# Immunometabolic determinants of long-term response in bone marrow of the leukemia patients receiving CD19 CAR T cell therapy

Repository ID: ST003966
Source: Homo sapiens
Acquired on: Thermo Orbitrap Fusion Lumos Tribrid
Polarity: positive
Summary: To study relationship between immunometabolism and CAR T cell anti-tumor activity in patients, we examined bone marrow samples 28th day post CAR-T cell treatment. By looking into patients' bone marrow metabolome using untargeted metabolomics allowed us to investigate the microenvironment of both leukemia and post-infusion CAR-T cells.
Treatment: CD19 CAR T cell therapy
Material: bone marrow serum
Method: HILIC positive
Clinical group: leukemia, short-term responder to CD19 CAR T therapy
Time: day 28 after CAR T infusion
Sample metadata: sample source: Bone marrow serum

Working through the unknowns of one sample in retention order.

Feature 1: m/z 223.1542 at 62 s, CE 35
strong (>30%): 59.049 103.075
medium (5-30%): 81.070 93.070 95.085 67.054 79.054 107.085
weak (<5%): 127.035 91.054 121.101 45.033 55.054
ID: [M+H]+ of C10H22O5, probably Tetraglyme, COCCOCCOCCOCCOC. Likely class: Organooxygen compounds.
Chance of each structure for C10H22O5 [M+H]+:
Tetraglyme, COCCOCCOCCOCCOC (74%)
something else (26%)
Peak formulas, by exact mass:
59.049 C3H7O+
67.054 C5H7+
79.054 C6H7+
81.070 C6H9+
91.054 C7H7+
93.070 C7H9+
95.085 C7H11+
103.075 C5H11O2+ (*CCOCCOC)
107.085 C8H11+

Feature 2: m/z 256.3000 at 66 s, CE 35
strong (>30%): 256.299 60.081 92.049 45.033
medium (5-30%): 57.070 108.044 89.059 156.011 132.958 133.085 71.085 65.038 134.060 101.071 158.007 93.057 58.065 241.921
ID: Composition C17H38N+; not identified further.

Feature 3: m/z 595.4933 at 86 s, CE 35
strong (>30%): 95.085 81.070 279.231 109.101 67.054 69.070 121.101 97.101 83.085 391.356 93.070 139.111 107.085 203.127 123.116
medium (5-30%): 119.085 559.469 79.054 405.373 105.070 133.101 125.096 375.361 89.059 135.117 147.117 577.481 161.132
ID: Likely the lipid FA 36:3;O4 (C36H66O6, [M+H]+).
Peak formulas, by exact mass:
67.054 C5H7+
69.070 C5H9+
79.054 C6H7+
81.070 C6H9+
83.085 C6H11+
93.070 C7H9+
95.085 C7H11+
97.101 C7H13+
105.070 C8H9+
107.085 C8H11+
109.101 C8H13+
119.085 C9H11+
121.101 C9H13+
123.116 C9H15+
125.096 C8H13O+
133.101 C10H13+
135.117 C10H15+
139.111 C9H15O+
147.117 C11H15+
161.132 C12H17+
203.127 C10H19O4+
279.231 C18H31O2+
375.361 C26H47O+
391.356 C26H47O2+
559.469 C36H63O4+ (2 H2O lost)
577.481 C36H65O5+ (H2O lost)

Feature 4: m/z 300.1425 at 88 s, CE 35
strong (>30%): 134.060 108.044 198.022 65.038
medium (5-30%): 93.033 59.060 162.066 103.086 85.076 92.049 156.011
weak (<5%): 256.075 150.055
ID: Tentative composition C17H19N2O3+. The selected precursor is its M+1 isotope peak. The spectrum may be mixed.

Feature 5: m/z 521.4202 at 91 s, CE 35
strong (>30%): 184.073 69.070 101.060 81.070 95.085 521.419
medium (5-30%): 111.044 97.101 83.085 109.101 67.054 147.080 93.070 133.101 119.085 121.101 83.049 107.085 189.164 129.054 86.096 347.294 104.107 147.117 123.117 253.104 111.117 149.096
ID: By mass alone: 149.096 C10H13O+, 147.117 C11H15+, 133.101 C10H13+, 129.054 C6H9O3+, 123.117 C9H15+, 121.101 C9H13+, 119.085 C9H11+, 111.117 C8H15+, 111.044 C6H7O2+, 109.101 C8H13+, 107.085 C8H11+, 104.107 C5H14NO+, 101.060 C5H9O2+, 97.101 C7H13+, 95.085 C7H11+, 93.070 C7H9+, 86.096 C5H12N+, 83.085 C6H11+, 83.049 C5H7O+, 81.070 C6H9+, 69.070 C5H9+, 67.054 C5H7+. Formula: undetermined. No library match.

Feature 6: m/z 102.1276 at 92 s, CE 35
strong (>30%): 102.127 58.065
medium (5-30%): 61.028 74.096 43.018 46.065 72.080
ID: [M+H]+ of C6H15N; a weak lead is Triethylamine, CCN(CC)CC or something close to it. Likely class: Organonitrogen compounds.
Chance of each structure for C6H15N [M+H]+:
Triethylamine, CCN(CC)CC (49%)
something else (51%)
Peak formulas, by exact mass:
46.065 C2H8N+ (C4H8 lost)
58.065 C3H8N+ (C3H8 lost)
72.080 C4H10N+ (C2H6 lost)
74.096 C4H12N+ (C2H4 lost)
102.127 precursor

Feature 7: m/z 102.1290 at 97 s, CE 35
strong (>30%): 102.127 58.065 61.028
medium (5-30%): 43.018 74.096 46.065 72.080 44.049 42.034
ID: C6H16N+; most likely C6H15N as [M+H]+. No structure assigned. Likely class: Organonitrogen compounds.
Chance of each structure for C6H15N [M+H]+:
hexylamine, CCCCCCN (30%)
Triethylamine, CCN(CC)CC (4%)
something else (66%)
Peak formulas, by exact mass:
44.049 C2H6N+ (C4H10 lost)
46.065 C2H8N+ (C4H8 lost)
58.065 C3H8N+ (C3H8 lost)
72.080 C4H10N+ (C2H6 lost)
74.096 C4H12N+ (C2H4 lost)
102.127 precursor

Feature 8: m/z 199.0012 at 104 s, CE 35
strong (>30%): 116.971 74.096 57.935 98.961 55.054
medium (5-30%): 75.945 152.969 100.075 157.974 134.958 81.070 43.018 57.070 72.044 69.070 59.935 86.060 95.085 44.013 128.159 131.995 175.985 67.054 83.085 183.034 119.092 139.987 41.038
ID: Reads as inorganic or metal-containing ion.

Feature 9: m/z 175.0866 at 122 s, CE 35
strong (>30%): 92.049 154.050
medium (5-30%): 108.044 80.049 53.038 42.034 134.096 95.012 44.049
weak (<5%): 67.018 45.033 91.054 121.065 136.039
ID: C10H11N2O+; most likely C10H10N2O as [M+H]+. No structure assigned. A better scan would help confirm this.
Peak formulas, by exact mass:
42.034 C2H4N+
44.049 C2H6N+
53.038 C4H5+
67.018 C4H3O+
80.049 C5H6N+ (C5H5NO lost)
92.049 C6H6N+ (C4H5NO lost)
108.044 C6H6NO+ (C4H5N lost)

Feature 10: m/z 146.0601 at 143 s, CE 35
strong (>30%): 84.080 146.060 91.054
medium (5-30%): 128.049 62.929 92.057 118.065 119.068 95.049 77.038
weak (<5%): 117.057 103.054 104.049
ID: Composition C9H8NO+; not identified further.

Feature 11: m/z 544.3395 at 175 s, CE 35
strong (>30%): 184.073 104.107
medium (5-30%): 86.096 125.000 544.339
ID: Tentative composition C26H52NNaO7P+. Another ion of the same compound would help confirm this.
Peak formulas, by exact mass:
86.096 C5H12N+
104.107 C5H14NO+
544.339 precursor

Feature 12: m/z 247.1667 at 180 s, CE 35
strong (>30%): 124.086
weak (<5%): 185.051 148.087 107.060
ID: Tentative composition C12H19N6+.
Peak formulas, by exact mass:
124.086 C6H10N3+

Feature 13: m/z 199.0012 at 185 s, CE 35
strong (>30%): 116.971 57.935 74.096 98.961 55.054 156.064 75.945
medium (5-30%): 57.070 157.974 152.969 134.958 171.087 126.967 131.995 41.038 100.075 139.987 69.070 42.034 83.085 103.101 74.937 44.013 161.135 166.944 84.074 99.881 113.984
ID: Reads as nickel adduct ion (NiC6H9N2O2+).

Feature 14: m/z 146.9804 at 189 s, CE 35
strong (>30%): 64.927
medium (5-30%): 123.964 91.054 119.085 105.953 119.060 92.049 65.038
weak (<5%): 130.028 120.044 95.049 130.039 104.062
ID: Formula: undetermined. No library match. The spectrum may be mixed.

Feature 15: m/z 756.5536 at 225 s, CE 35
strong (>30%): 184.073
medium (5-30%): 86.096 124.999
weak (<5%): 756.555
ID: C42H79NO8P+; most likely C42H78NO8P as [M+H]+. No structure assigned. Likely class: Glycerophospholipids.
Peak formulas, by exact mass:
86.096 C5H12N+
124.999 C2H6O4P+
184.073 C5H15NO4P+
756.555 precursor

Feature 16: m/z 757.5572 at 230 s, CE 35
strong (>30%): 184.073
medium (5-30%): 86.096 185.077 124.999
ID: [M+H]+ of C42H78NO8P; a weak lead is PE-NMe(16:0/20:3(8Z,11Z,14Z)), CCCCCC=CCC=CCC=CCCCCCCC(=O)OC(COC(=O)CCCCCCCCCCCCCCC)COP(=O)(O)OCCNC or something close to it. Likely class: Glycerophospholipids. The selected precursor is its M+1 isotope peak.

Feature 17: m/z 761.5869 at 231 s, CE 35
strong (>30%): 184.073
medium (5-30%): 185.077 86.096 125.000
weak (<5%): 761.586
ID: Likely the lipid PC 34:1 (C42H82NO8P, [M+H]+). The selected precursor is its M+1 isotope peak.

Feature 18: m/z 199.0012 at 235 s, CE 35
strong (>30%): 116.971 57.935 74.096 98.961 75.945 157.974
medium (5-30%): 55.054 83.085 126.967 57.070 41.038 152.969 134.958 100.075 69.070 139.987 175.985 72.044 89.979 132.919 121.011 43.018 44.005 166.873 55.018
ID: Reads as nickel adduct ion (NiC6H9N2O2+).

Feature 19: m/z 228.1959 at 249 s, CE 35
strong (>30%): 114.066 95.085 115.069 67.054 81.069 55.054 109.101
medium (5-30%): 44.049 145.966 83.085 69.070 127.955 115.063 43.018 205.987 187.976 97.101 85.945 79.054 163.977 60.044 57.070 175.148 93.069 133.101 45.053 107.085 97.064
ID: Composition C13H26NO2+; not identified further. A better scan would help confirm this. The spectrum may be mixed.
Chance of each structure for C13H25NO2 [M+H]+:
13-aminotridec-8-enoic acid, NCCCCC=CCCCCCCC(=O)O (21%)
12-oxotridecanamide, CC(=O)CCCCCCCCCCC(N)=O (15%)
something else (64%)
Peak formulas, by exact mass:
43.018 C2H3O+
44.049 C2H6N+
55.054 C4H7+
57.070 C4H9+
60.044 C2H6NO+
67.054 C5H7+
69.070 C5H9+
79.054 C6H7+
81.069 C6H9+
83.085 C6H11+
93.069 C7H9+
95.085 C7H11+
97.064 C6H9O+
97.101 C7H13+
107.085 C8H11+
109.101 C8H13+
133.101 C10H13+ (C3H13NO2 lost)
175.148 C13H19+ (2 H2O + NH3 lost)
